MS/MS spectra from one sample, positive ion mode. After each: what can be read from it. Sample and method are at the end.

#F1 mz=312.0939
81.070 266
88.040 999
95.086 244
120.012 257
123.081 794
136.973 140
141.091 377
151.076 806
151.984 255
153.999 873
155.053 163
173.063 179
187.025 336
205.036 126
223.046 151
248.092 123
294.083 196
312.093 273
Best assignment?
Neutral losses: H2O to 294.083. Formula candidates: C11H22NO5S2+ (score 0.75, explains 94%). If right, neutral C11H21NO5S2, [M+H]+. Assuming C11H22NO5S2+: fragments: 294.083 C11H20NO4S2+, 223.046 C8H15O3S2+, 205.036 C8H13O2S2+, 187.025 C8H11OS2+, 173.063 C8H13O2S+, 155.053 C8H11OS+, 153.999 C3H8NO2S2+, 151.984 C3H6NO2S2+, 151.076 C9H11O2+, 141.091 C8H13O2+, 136.973 C3H5O2S2+, 123.081 C8H11O+, 120.012 C3H6NO2S+, 95.086 C7H11+, 88.040 C3H6NO2+, 81.070 C6H9+. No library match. Collision energy 25.

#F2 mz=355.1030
145.029 34
151.076 29
163.039 999 C9H7O3+
177.055 24
179.070 54 C10H11O3+
179.118 42
234.021 31
235.028 26
241.155 23
253.039 212
271.049 93
272.009 32
308.900 35
Best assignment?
Likely Chlorogenic Acid, O=C(C=Cc1ccc(O)c(O)c1)OC1CC(O)(C(=O)O)CC(O)C1O or a close isomer (C16H18O9, [M+H]+). Confidence 0.75. Collision energy 30.
Ranked candidates for C16H18O9 [M+H]+: Chlorogenic Acid, O=C(C=Cc1ccc(O)c(O)c1)OC1CC(O)(C(=O)O)CC(O)C1O: 23%; O=C(C=Cc1ccc(O)c(O)c1)C1C(O)C(O)C(O)CC1(O)C(=O)O: 8%; Cryptochlorogenic acid, O=C(C=Cc1ccc(O)c(O)c1)OC1C(O)CC(O)(C(=O)O)CC1O: 5%; 1-Caffeoylquinic acid, O=C(C=Cc1ccc(O)c(O)c1)OC1(C(=O)O)CC(O)C(O)C(O)C1: 3%; O=C(O)C1(O)CC(O)C(O)C(O)(C(=O)C=Cc2ccc(O)c(O)c2)C1: 3%; none of these: 58%

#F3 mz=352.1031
114.066 24
168.102 33
176.071 999 C10H10NO2+
194.081 59 C10H12NO3+
268.027 31
269.011 49
296.010 20
Annotation?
Ion C16H18NO8+, likely [M+H]+ of C16H17NO8; structure open. Confidence 0.74. Collision energy 25.

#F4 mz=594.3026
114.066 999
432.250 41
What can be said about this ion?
Formula candidates: C29H44N3O10+ (score 0.56, explains 100%). If right, neutral C29H43N3O10, [M+H]+. Assuming C29H44N3O10+: main product ions: 432.250 C23H34N3O5+, 114.066 C4H8N3O+. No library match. Collision energy 50.

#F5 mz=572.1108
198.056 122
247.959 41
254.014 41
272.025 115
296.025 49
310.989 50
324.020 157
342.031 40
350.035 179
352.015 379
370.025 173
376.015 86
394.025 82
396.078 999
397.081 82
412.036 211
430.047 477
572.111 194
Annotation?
Neutral losses: C6H8O6 to 396.078. Formula candidates: C20H30NO14S2+ (score 0.87, explains 97%). Assuming C20H30NO14S2+: main product ions: 430.047 C13H20NO11S2+, 412.036 C13H18NO10S2+, 396.078 C13H18NO13+, 394.025 C12H12NO14+, 376.015 C12H10NO13+, 370.025 C10H12NO14+, 352.015 C10H10NO13+, 350.035 C11H12NO12+, 324.020 C9H10NO12+, 296.025 C8H10NO11+, 272.025 C6H10NO11+, 254.014 C6H8NO10+. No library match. Collision energy 20.

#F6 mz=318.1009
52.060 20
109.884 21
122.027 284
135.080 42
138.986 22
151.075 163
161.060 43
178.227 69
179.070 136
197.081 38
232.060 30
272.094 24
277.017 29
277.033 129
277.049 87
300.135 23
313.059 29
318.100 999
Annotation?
Formula candidates: C13H20NO6S+ (score 0.29, explains 38%). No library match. Collision energy 10.

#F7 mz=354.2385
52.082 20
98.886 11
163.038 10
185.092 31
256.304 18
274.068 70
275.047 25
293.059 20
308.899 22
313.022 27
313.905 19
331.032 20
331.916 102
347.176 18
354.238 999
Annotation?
Tentative composition C18H32N3O4+. This scan alone may not settle the call. Collision energy 10.

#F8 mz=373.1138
55.963 20
178.226 64
179.071 96 C10H11O3+
197.081 999 C10H13O4+
308.683 21
313.060 28
327.047 48
345.057 66
350.036 23
373.114 675 precursor
What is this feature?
Ion C16H21O10+, likely [M+H]+ of C16H20O10; structure open. This scan alone may not settle the call. Confidence 0.78. Collision energy 10.

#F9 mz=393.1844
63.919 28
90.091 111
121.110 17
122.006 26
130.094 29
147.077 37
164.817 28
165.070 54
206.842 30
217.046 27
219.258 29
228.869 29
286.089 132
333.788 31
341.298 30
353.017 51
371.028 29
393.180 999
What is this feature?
Low-mass fragments fit 147.077 C5H11N2O3+, 90.091 C4H12NO+. No confident formula. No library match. Collision energy 10.

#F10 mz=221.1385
56.965 56
81.070 44 C6H9+
84.960 50
89.060 999 C4H9O2+
89.964 129
91.054 54 C7H7+
116.975 55
131.986 61
132.970 164
133.086 46 C6H13O3+ (loss of C4H8O2)
137.060 70 C8H9O2+ (loss of C2H12O3)
141.025 98
147.055 97
161.060 111
165.055 85
179.034 87
179.107 82
198.071 61
Identity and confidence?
Ion C10H21O5+, likely [M+H]+ of C10H20O5; structure open. Confidence 0.82. Collision energy 30.
Ranked candidates for C10H20O5 [M+H]+: 15-Crown-5, C1COCCOCCOCCOCCO1: 10%; none of these: 90%

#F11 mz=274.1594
105.070 26 C8H9+
130.050 17
167.034 19
170.097 15 C12H12N+
178.227 32
190.986 19
196.112 359 C14H14N+ (loss of C6H6)
204.998 89
207.013 50
214.918 25
230.029 83
232.027 15
232.928 48
232.994 20
233.011 17
251.003 49
251.898 21
274.159 999 precursor
What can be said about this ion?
Tentative composition C20H20N+. Confidence 0.57. Collision energy 15.

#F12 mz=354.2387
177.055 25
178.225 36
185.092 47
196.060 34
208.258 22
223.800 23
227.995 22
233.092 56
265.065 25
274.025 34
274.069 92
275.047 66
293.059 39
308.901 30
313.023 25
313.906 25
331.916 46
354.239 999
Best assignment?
Tentative composition C18H32N3O4+. This scan alone may not settle the call. Collision energy 15.

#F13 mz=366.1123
50.035 28
91.096 30
105.873 29
113.035 56 C4H5N2O2+
160.043 999 C6H10NO2S+
190.086 91 C11H12NO2+
196.874 25
204.087 32
207.066 37
207.076 140 C10H11N2O3+
208.096 37
255.011 30
320.022 47
338.031 69
348.107 31
356.043 29
361.240 31
Identity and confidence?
Tentatively Amoxicillin, CC1(C)SC2C(NC(=O)C(N)c3ccc(O)cc3)C(=O)N2C1C(=O)O or a related isomer (C16H19N3O5S, [M+H]+). Confidence 0.63. Collision energy 15.
Ranked candidates for C16H19N3O5S [M+H]+: Amoxicillin, CC1(C)SC2C(NC(=O)C(N)c3ccc(O)cc3)C(=O)N2C1C(=O)O: 19%; amoxicillin diketopiperazine, CC1(C)SC(C2NC(=O)C(c3ccc(O)cc3)NC2=O)NC1C(=O)O: 16%; none of these: 65%

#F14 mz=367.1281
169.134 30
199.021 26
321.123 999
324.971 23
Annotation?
Neutral losses: CH2O2 to 321.123. No confident formula. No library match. Collision energy 15.

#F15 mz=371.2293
89.060 44
129.102 39 C6H13N2O+
133.086 78
139.039 29 C7H7O3+
177.112 29
195.010 53
195.055 21 C12H7N2O+
240.135 231 C11H18N3O3+
258.145 35 C11H20N3O4+
291.038 71
291.087 20
308.045 26
309.048 80
325.115 27
330.958 34
348.968 21
353.220 19 C17H29N4O4+ (loss of H2O)
371.229 999 precursor
Identity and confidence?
Tentative composition C17H31N4O5+. Confidence 0.57. Collision energy 15.

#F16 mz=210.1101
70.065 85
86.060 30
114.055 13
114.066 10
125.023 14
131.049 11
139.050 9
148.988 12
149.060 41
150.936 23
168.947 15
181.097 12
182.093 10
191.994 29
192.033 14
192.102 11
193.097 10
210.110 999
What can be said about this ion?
Low-mass fragments fit 139.050 C6H7N2O2+, 114.055 C5H8NO2+, 86.060 C4H8NO+, 70.065 C4H8N+. No confident formula. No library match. Collision energy 20.

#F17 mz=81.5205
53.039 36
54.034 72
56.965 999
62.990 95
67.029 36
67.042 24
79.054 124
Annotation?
No confident formula. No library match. Collision energy 25.

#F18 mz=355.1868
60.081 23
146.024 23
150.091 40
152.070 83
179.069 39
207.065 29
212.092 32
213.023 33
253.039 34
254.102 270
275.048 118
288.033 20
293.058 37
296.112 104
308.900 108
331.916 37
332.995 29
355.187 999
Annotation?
Neutral losses: C3H9N to 296.112. Low-mass fragments fit 152.070 C8H10NO2+, 150.091 C9H12NO+, 60.081 C3H10N+. No confident formula. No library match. Collision energy 20.

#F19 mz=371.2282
87.055 128
89.060 972 C4H9O2+
114.091 95
116.071 103
129.055 123 C6H9O3+
133.086 999 C6H13O3+
142.086 112
147.065 101 C6H11O4+
177.102 298
195.065 442 C10H11O4+
195.100 146
195.113 207
207.054 124
230.114 114
285.010 97
311.020 95
325.115 114
355.070 110
What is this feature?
Tentative composition C16H35O9+. Confidence 0.73. Collision energy 20.

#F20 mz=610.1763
144.065 43
171.159 35
178.227 60
206.225 35
282.097 999 C13H16NO6+
299.061 40 C9H15O11+
329.102 37
355.070 144 C18H13NO7+•
410.132 29
419.339 36
434.145 360 C21H24NO9+
469.290 34
492.100 35
504.491 34
509.072 33
574.042 34
589.714 28
610.178 91 precursor
Annotation?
Tentative composition C27H32NO15+. This scan alone may not settle the call. Confidence 0.74. Collision energy 20.

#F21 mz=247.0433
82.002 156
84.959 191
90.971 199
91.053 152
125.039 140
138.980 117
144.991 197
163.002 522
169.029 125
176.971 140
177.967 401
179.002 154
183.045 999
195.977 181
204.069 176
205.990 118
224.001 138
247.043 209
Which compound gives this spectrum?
Tentative composition C8H16NaO3S2+. Another ion of the same compound would help confirm this. Much of the strong signal is not assigned to this ion. Collision energy 25.

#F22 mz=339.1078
88.039 42
145.065 140 C10H9O+
163.076 999 C10H11O2+
178.226 24
236.023 23
251.043 37
259.097 20
303.087 33
321.146 36
Identity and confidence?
Tentative composition C16H19O8+. Confidence 0.80. Collision energy 25.

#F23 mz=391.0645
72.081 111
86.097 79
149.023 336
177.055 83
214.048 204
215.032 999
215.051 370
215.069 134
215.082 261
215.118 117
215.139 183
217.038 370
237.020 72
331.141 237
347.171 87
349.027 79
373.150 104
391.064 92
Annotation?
Ion C16H16NaO10+, likely [M+Na]+ of C16H16O10; structure open. Collision energy 25.

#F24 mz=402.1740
147.044 45 C9H7O2+
156.077 30
165.055 49 C9H9O3+
196.131 610 C9H19NNaO2+
199.021 41 C6H8NaO6+
207.065 32
208.131 133 C10H19NNaO2+
217.032 142 C6H10NaO7+
226.141 999 C10H21NNaO3+
227.029 42
267.018 65
279.050 47
281.033 32
285.028 87
299.043 69
317.031 28
341.065 39
402.173 822 precursor
Identity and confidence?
Tentative composition C16H29NNaO9+. Confidence 0.78. Collision energy 25.

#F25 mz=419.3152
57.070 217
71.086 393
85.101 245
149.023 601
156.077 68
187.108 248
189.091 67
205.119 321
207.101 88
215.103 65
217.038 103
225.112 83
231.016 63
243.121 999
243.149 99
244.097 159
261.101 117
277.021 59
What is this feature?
Tentative composition C26H43O4+. This scan alone may not settle the call. Much of the strong signal is not assigned to this ion. Collision energy 25.

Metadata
Species named by the depositors: Homo sapiens
Project: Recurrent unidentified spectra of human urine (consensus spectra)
